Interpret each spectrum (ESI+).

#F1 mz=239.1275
105.034 | 100 = C7H5O+ (loss of C6H14O3)
163.075 | 88 = C10H11O2+ (loss of C3H8O2)
59.050 | 49 = C3H7O+ (loss of C10H12O3)
172.097 | 39
87.044 | 25 = C4H7O2+ (loss of C9H12O2)
84.960 | 14
239.127 | 11 = precursor
158.081 | 9
89.060 | 8 = C4H9O2+ (loss of C9H10O2)
164.079 | 8
106.037 | 8
234.961 | 7
221.153 | 6
95.086 | 5 = C7H11+ (loss of C6H8O4)
133.086 | 5
216.949 | 4
90.977 | 3
95.049 | 3
Likely formula C13H18O4 ([M+H]+, ion C13H19O4+). It comes off at 7.8 min.

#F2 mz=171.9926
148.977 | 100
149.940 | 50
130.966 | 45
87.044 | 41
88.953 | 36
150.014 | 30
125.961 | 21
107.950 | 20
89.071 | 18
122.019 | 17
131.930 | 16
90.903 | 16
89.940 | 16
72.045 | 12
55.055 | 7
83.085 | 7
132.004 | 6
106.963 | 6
Likely inorganic or metal-containing ion. It comes off at 7.9 min.

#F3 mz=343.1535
163.075 | 100 = C10H11O2+ (loss of C10H12O3)
105.033 | 74 = C7H5O+
164.079 | 10
106.037 | 5
95.049 | 1
125.096 | 1
Tentatively Di(propylene glycol) dibenzoate, CC(COCC(C)OC(=O)c1ccccc1)OC(=O)c1ccccc1 (C20H22O5, [M+H]+). It comes off at 7.9 min.
Ranked candidates for C20H22O5 [M+H]+: 61% Di(propylene glycol) dibenzoate, CC(COCC(C)OC(=O)c1ccccc1)OC(=O)c1ccccc1; 11% 2-(2-benzoyloxypropoxy)propyl benzoate, CC(COC(=O)c1ccccc1)OCC(C)OC(=O)c1ccccc1; 10% 3-(3-benzoyloxypropoxy)propyl benzoate, O=C(OCCCOCCCOC(=O)c1ccccc1)c1ccccc1; 9% 2-(1-benzoyloxypropan-2-yloxy)propyl benzoate, CC(COC(=O)c1ccccc1)OC(C)COC(=O)c1ccccc1; 9% none of these

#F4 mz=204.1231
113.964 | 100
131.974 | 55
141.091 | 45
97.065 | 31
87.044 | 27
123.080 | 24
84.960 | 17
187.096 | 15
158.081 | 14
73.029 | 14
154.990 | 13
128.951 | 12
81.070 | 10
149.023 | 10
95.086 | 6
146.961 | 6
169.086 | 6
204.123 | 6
Best ion formula, uncertain: C9H18NO4+. A better scan would help confirm this. Much of the strong signal is not assigned to this ion. It comes off at 7.8 min.

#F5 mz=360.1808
163.075 | 100 = C10H11O2+ (loss of C10H15NO3)
105.034 | 42 = C7H5O+
232.928 | 23
250.939 | 13
164.079 | 10
204.933 | 8
129.018 | 7 = C5H5O4+
106.037 | 5
149.060 | 5 = C9H9O2+
84.960 | 5
185.081 | 4 = C9H13O4+ (loss of C11H13NO)
176.938 | 4
214.917 | 2
186.923 | 2
222.942 | 2
158.928 | 1
318.796 | 1
99.044 | 1
Composition C20H26NO5+; not identified further. A better scan would help confirm this. It comes off at 7.9 min.

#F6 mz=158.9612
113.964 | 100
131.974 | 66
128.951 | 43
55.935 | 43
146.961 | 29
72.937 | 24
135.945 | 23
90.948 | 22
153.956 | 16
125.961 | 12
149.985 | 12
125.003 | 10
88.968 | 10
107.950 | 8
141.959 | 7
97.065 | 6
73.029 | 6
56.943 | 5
Likely inorganic or metal-containing ion. It comes off at 7.9 min.

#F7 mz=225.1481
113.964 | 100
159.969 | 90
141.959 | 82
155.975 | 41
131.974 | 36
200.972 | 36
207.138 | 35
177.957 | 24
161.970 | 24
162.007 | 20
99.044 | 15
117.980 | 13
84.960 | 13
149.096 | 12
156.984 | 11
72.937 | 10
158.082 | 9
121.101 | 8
Composition C13H21O3+; not identified further. A better scan would help confirm this. Much of the strong signal is not assigned to this ion. It comes off at 7.9 min.

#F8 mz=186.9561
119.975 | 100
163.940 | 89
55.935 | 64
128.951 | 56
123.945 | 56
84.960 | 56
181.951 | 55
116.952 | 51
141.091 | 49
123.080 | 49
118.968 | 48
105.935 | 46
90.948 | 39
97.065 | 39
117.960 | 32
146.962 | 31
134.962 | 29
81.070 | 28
Likely inorganic or metal-containing ion. It comes off at 7.9 min.

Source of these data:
Organism or sample type: Homo sapiens
MS platform: Q Exactive
Study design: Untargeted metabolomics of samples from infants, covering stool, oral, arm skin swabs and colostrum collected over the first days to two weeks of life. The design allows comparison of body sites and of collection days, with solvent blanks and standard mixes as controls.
Sample metadata: material: oral cavity swab; time: day 6; extract: ethanol-water (9:1); method: C18 reverse phase, positive ESI, Q Exactive
